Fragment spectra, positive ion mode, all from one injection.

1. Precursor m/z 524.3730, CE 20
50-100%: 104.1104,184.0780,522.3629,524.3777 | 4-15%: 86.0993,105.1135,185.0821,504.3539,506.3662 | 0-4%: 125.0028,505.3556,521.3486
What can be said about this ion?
The ion is C26H55NO7P+. RT = 411 s

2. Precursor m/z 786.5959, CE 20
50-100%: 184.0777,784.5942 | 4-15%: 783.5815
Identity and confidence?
The ion is C44H85NO8P+. Likely class: Glycerophospholipids. This scan alone may not settle the call. (p = 0.95). RT = 460 s.
Peak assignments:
- m/z 184.0777 C12H10NO+

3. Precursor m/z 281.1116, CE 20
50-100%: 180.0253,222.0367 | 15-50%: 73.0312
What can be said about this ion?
The ion is C13H17N2O5+. This scan alone may not settle the call. Much of the strong signal is not assigned to this ion. RT = 420 s

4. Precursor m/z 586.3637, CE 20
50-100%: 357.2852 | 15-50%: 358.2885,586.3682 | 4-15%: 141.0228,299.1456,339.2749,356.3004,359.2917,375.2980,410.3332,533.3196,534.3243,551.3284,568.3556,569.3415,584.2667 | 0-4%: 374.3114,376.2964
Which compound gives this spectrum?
Ion formula probably C30H52NO10+. The call may need more than this one scan. (p = 0.56). RT = 342 s.
Peak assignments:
- m/z 551.3284 C30H47O9+ (H2O + NH3 lost)

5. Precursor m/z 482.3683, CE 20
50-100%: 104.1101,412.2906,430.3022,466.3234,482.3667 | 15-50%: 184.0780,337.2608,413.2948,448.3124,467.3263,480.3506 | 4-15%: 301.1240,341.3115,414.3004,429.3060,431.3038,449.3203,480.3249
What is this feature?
Ion formula probably C24H52NO8+. The call may need more than this one scan. Much of the strong signal is not assigned to this ion. RT = 367 s

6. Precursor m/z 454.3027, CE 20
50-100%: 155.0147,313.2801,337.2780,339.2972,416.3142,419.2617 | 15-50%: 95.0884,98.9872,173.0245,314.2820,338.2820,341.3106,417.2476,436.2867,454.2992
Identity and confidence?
Ion formula probably C21H44NO9+. The call may need more than this one scan. RT = 345 s

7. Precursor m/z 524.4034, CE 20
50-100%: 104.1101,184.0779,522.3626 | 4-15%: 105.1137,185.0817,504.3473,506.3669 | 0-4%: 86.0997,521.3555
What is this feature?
Ion formula probably C27H59NO6P+. Much of the strong signal is not assigned to this ion. RT = 424 s

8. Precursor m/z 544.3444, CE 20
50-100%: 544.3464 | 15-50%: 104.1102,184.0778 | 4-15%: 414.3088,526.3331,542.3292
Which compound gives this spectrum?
Ion formula probably C28H51NO7P+. (p = 0.77). RT = 386 s.
Peak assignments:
- m/z 184.0778 C12H10NO+
- m/z 414.3088 C23H45NO3P+
- m/z 526.3331 C28H49NO6P+ (H2O lost)
- m/z 544.3464 C28H51NO7P+ (precursor)

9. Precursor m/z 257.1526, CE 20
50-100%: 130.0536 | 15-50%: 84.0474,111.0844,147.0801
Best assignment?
Ion C12H21N2O4+, likely [M+H]+ of C12H20N2O4; structure open. Likely class: Carboxylic acids and derivatives. This scan alone may not settle the call. (p = 0.87). RT = 303 s.
Peak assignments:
- m/z 147.0801 C10H11O+

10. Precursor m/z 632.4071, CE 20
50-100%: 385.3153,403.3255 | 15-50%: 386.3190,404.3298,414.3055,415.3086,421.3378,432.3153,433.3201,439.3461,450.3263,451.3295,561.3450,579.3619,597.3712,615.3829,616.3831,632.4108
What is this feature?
Ion formula probably C32H58NO11+. Another ion of the same compound would help confirm this. (p = 0.77). RT = 362 s.
Peak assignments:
- m/z 415.3086 C23H43O6+
- m/z 450.3263 C26H44NO5+
- m/z 451.3295 C23H47O8+
- m/z 561.3450 C32H49O8+ (H9NO3 lost)

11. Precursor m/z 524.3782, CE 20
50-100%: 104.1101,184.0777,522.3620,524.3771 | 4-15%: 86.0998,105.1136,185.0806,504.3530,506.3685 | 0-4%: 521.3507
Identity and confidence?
The ion is C26H55NO7P+. RT = 368 s

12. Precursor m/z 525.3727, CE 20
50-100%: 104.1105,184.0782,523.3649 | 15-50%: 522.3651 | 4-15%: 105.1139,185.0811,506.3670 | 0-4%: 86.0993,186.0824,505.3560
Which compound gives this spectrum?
The ion is C26H55NO7P+. What was isolated is the M+1 isotope of that ion. RT = 382 s

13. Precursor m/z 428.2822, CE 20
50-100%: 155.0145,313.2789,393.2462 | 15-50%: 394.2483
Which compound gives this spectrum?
Ion formula probably C19H43NO7P+. Another ion of the same compound would help confirm this. RT = 445 s

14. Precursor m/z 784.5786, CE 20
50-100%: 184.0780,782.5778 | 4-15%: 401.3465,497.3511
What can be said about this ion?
Ion C44H83NO8P+, likely [M+H]+ of C44H82NO8P; structure open. (p = 0.82). RT = 370 s.
Peak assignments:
- m/z 184.0780 C12H10NO+
- m/z 401.3465 C27H45O2+

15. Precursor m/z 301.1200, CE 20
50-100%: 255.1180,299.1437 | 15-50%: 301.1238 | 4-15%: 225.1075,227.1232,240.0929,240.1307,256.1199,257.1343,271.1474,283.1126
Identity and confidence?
Ion formula probably C16H17N2O4+. The call may need more than this one scan. RT = 378 s

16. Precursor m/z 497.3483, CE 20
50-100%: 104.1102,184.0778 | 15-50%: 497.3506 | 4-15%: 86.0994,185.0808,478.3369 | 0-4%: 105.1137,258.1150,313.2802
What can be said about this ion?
Ion formula probably C24H51NO7P+. What was isolated is the M+1 isotope of that ion. (p = 0.80). RT = 388 s

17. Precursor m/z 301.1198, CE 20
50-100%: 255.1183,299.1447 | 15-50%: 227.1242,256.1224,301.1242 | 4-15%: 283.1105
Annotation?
Ion formula probably C16H17N2O4+. May be an in-source fragment. RT = 404 s

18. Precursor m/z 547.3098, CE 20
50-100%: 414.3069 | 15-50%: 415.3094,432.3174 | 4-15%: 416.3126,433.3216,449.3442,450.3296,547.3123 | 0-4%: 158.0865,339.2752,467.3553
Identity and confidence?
Ion C26H47N2O8S+, likely [M+NH4]+ of C26H43NO8S; structure open. Likely class: Steroids and steroid derivatives. This scan alone may not settle the call. (p = 0.74). RT = 302 s.
Structure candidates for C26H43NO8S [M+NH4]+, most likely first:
- CC(CCC(=O)NCC(=O)O)C1CCC2C3C(O)CC4CC(OS(=O)(=O)O)CCC4(C)C3CCC12C, p=0.05
- glycochenodeoxycholic acid 7-sulfate, CC(CCC(=O)NCC(=O)O)C1CCC2C3C(OS(=O)(=O)O)CC4CC(O)CCC4(C)C3CCC12C, p=0.03
- glycodeoxycholic acid 3-sulfate, CC(CCC(=O)NCC(=O)O)C1CCC2C3CCC4CC(OS(=O)(=O)O)CCC4(C)C3CC(O)C12C, p=0.03
- none of these, p=0.89
Peak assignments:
- m/z 414.3069 C23H44NO3S+
- m/z 432.3174 C23H46NO4S+

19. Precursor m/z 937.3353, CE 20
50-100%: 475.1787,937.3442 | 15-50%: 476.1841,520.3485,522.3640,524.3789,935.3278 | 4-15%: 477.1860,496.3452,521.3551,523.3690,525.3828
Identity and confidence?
Tentatively Bilirubin diglucuronide, C=CC1=C(C)C(=Cc2[nH]c(Cc3[nH]c(C=C4NC(=O)C(C)=C4C=C)c(C)c3CCC(=O)OC3OC(C(=O)O)C(O)C(O)C3O)c(CCC(=O)OC3OC(C(=O)O)C(O)C(O)C3O)c2C)NC1=O or a related isomer (C45H52N4O18, [M+H]+). RT = 365 s

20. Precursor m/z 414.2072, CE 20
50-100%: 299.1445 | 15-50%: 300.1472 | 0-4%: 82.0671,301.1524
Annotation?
Ion formula probably C22H28N3O5+. (p = 0.72). RT = 359 s

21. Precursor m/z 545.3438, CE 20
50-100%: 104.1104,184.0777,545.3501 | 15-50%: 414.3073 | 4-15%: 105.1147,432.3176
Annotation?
Likely the lipid LPC 20:4 (C28H50NO7P, [M+H]+). What was isolated is the M+1 isotope of that ion. (p = 0.72). RT = 391 s

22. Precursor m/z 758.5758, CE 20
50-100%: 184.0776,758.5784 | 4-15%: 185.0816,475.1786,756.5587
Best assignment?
Likely the lipid PC 34:2 (C42H80NO8P, [M+H]+). This scan alone may not settle the call. (p = 0.89). RT = 460 s.
Peak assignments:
- m/z 184.0776 C12H10NO+
- m/z 758.5784 C42H81NO8P+ (precursor)

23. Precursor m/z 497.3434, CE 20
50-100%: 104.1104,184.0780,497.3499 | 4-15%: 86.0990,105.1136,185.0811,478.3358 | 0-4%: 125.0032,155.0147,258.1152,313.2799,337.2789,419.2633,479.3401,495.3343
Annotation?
Ion formula probably C24H51NO7P+. What was isolated is the M+1 isotope of that ion. (p = 0.67). RT = 435 s

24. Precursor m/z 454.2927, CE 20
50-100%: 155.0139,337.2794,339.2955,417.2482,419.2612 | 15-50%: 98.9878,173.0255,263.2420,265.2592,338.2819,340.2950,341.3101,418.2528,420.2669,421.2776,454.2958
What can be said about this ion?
The ion is C21H45NO7P+. RT = 382 s

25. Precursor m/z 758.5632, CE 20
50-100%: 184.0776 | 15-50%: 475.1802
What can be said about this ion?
A weak lead: PC 34:2, C42H80NO8P, [M+H]+. This scan alone may not settle the call. (p = 0.54). RT = 445 s.
Peak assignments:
- m/z 184.0776 C12H10NO+

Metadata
Species: Homo sapiens
Acquired on: Bruker Impact II QqTOF
Clinical group: decompensated NAFLD-related cirrhosis
Method: HILIC; SeQuant ZIC-pHILIC Column; Bruker Impact II QqTOF
Material: serum
Sample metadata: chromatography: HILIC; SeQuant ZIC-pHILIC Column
Project: Cirrhosis-related metabolomics study
Repository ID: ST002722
